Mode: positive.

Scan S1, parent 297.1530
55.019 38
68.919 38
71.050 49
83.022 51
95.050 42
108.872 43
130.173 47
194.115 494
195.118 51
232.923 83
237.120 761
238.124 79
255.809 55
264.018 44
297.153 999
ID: Fragments with one fitting formula: 95.050 C6H7O+, 71.050 C4H7O+. Formula: undetermined. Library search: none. Retention 2.5 min.

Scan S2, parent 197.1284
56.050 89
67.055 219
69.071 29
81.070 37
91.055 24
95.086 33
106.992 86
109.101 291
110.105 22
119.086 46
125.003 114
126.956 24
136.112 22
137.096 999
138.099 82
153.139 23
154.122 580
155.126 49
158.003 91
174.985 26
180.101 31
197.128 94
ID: C10H17N2O2+; most likely C10H16N2O2 as [M+H]+. No structure assigned. Estimated probability 0.81. Retention 2.6 min.
Fragment ions: 197.128 C10H17N2O2+ (precursor) | 154.122 C9H16NO+ loss of HNCO | 137.096 C9H13O+ loss of CH4N2O | 119.086 C9H11+ loss of CH6N2O2 | 109.101 C8H13+ loss of C2H4N2O2 | 67.055 C5H7+ | 56.050 C3H6N+

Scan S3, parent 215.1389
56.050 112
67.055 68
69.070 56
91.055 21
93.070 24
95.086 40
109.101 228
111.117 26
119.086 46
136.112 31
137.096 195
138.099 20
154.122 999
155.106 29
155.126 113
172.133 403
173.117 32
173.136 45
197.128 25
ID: Likely Dethiobiotin, CC1NC(=O)NC1CCCCCC(=O)O (C10H18N2O3, [M+H]+). Estimated probability 0.78. Retention 2.6 min.
Chance of each structure for C10H18N2O3 [M+H]+: 78% Dethiobiotin, CC1NC(=O)NC1CCCCCC(=O)O | 22% other
Fragment ions: 172.133 C9H18NO2+ loss of HNCO | 154.122 C9H16NO+ loss of CH3NO2 | 137.096 C9H13O+ loss of CH6N2O2 | 119.086 C9H11+ loss of CH8N2O3 | 109.101 C8H13+ | 95.086 C7H11+ | 69.070 C5H9+ | 67.055 C5H7+ | 56.050 C3H6N+

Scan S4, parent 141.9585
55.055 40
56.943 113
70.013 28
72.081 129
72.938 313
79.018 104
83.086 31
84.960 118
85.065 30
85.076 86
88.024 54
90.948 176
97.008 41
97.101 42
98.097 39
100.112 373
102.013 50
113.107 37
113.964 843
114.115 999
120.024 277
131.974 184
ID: Likely inorganic or metal-containing ion. Estimated probability 0.80. Retention 2.6 min.

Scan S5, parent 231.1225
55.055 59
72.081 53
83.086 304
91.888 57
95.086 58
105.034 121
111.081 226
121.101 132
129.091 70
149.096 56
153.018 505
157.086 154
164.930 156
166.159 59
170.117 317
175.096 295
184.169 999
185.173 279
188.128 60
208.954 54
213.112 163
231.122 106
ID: C11H19O5+; most likely C11H18O5 as [M+H]+. No structure assigned. Much of the strong signal is not assigned to this ion. Retention 2.6 min.

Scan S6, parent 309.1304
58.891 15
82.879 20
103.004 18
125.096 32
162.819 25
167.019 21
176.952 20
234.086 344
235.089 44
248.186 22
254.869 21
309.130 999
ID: Tentative composition C14H22NaO6+. This scan alone may not settle the call. Estimated probability 0.86. Retention 2.6 min.
Chance of each structure for C14H22O6 [M+Na]+: 11% COc1cc(CCCO)cc(OC)c1OC(CO)CO | 7% (6-acetyloxy-3,6-dimethyl-2,7-dioxooctan-3-yl) acetate, CC(=O)OC(C)(CCC(C)(OC(C)=O)C(C)=O)C(C)=O | 4% tensyuic acid E, C=C(C(=O)O)C(CCCCCCCC(=O)OC)C(=O)O | 78% other
Fragment ions: 309.130 C14H22NaO6+ (precursor) | 234.086 C11H15NaO4+• | 125.096 C8H13O+

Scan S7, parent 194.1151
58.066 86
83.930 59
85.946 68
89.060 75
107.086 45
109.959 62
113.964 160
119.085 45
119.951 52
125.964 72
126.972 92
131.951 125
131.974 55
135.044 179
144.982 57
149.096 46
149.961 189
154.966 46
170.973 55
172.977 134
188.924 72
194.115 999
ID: Likely inorganic or metal-containing ion. This scan alone may not settle the call. Estimated probability 0.78. Retention 2.6 min.

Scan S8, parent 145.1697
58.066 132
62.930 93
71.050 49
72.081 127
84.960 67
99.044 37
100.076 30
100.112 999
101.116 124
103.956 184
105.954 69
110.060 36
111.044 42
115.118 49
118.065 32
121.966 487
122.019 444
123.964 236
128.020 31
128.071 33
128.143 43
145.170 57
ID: C8H21N2+; most likely C8H20N2 as [M+H]+. No structure assigned. Much of the strong signal is not assigned to this ion. Retention 2.6 min.

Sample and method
Species: Homo sapiens
Mass spectrometer: Q Exactive
Study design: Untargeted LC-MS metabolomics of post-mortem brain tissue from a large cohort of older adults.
Material: brain tissue
Data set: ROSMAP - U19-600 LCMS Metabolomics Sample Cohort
